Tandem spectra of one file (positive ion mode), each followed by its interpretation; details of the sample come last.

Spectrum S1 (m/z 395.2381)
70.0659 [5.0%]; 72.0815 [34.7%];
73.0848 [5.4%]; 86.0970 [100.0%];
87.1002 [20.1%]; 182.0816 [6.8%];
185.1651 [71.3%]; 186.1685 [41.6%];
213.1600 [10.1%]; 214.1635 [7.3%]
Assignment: [M+H]+ of C20H31N3O5; a weak lead is Leu-Val-Tyr, CC(C)CC(N)C(=O)NC(C(=O)NC(Cc1ccc(O)cc1)C(=O)O)C(C)C or something close to it. Class: Polypeptides. What was isolated is the M+1 isotope of that ion. Confidence 0.52. Eluted at 8.7 min.

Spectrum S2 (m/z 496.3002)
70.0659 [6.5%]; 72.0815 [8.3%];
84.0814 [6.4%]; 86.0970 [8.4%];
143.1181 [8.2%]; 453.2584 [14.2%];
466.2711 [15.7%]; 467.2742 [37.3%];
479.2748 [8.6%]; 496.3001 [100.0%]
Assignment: Precursor loses NH3 to 479.2748. Small ions: 86.0970 C5H12N+, 84.0814 C5H10N+, 72.0815 C4H10N+, 70.0659 C4H8N+. Eluted at 8.7 min.

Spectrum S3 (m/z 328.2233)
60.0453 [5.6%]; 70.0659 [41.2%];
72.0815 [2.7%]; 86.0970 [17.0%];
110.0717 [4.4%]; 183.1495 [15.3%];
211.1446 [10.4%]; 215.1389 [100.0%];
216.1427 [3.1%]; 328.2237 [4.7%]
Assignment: [M+H]+ of C16H29N3O4; a weak lead is CCC(C)C(NC(=O)C1CCCN1C(=O)C(N)C(C)C)C(=O)O or something close to it. Confidence 0.52. Eluted at 8.7 min.
Chance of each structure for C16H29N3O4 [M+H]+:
Ile-Pro-Val, CCC(C)C(N)C(=O)N1CCCC1C(=O)NC(C(=O)O)C(C)C 28%
Leu-Pro-Val, CC(C)CC(N)C(=O)N1CCCC1C(=O)NC(C(=O)O)C(C)C 10%
CCC(C)C(NC(=O)C1CCCN1C(=O)C(N)C(C)C)C(=O)O 3%
something else 59%
Peak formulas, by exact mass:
60.0453: C2H6NO+
70.0659: C4H8N+
86.0970: C5H12N+
110.0717: C5H8N3+
183.1495: C10H19N2O+
211.1446: C11H19N2O2+
215.1389: C10H19N2O3+
328.2237: C16H30N3O4+ (precursor)

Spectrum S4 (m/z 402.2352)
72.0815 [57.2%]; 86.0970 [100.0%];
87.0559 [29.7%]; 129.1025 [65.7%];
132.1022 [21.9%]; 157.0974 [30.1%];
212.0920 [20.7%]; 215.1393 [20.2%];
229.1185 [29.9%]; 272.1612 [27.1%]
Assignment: Ion C17H32N5O6+, likely [M+H]+ of C17H31N5O6; structure open. Confidence 0.76. Eluted at 8.7 min.
Peak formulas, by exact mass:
72.0815: C4H10N+
86.0970: C5H12N+
87.0559: C3H7N2O+
129.1025: C6H13N2O+
132.1022: C6H14NO2+
157.0974: C7H13N2O2+
212.0920: C10H14NO4+
215.1393: C10H19N2O3+
229.1185: C10H17N2O4+
272.1612: C12H22N3O4+

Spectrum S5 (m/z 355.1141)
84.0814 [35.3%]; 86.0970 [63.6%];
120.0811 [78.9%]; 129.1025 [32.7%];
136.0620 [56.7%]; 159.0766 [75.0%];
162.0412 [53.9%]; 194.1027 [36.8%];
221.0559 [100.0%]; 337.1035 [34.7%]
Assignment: Ion C15H19N2O8+, likely [M+H]+ of C15H18N2O8; structure open. This scan alone may not settle the call. Confidence 0.87. Eluted at 8.7 min.
Peak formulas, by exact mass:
84.0814: C5H10N+
86.0970: C5H12N+
120.0811: C8H10N+
129.1025: C6H13N2O+
136.0620: C4H10NO4+
159.0766: C6H11N2O3+
162.0412: C5H8NO5+
221.0559: C10H9N2O4+
337.1035: C15H17N2O7+

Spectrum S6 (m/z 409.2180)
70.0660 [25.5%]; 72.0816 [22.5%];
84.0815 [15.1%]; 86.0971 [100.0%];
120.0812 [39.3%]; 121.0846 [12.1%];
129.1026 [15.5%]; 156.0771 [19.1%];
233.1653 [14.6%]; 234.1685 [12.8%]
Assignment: Small ions: 156.0771 C6H10N3O2+, 120.0812 C8H10N+, 86.0971 C5H12N+, 84.0815 C5H10N+, 72.0816 C4H10N+, 70.0660 C4H8N+. Eluted at 8.8 min.

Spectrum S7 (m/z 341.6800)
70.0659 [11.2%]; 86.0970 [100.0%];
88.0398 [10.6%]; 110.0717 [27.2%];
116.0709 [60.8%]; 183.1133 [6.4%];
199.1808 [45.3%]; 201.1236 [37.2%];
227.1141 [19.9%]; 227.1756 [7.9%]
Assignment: Small ions: 116.0709 C5H10NO2+, 110.0717 C5H8N3+, 88.0398 C3H6NO2+, 86.0970 C5H12N+, 70.0659 C4H8N+. Eluted at 8.8 min.

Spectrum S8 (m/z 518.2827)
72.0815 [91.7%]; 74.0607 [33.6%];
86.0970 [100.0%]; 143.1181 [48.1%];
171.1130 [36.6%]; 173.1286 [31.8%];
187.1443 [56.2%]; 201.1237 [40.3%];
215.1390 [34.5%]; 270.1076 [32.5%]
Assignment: Ion C22H40N5O9+, likely [M+H]+ of C22H39N5O9; structure open. Confidence 0.85. Eluted at 8.8 min.
Peak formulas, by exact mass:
72.0815: C4H10N+
74.0607: C3H8NO+
86.0970: C5H12N+
143.1181: C7H15N2O+
171.1130: C8H15N2O2+
173.1286: C8H17N2O2+
187.1443: C9H19N2O2+
201.1237: C9H17N2O3+

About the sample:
Organism: Mus musculus
Mass spectrometer: Q-Exactive
Study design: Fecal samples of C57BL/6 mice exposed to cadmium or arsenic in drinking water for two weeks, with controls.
Time: 2 weeks exposure
Method: nanoLC Q-Exactive positive DDA
Medium: drinking water
Material: feces
Strain: C57BL/6
Dataset: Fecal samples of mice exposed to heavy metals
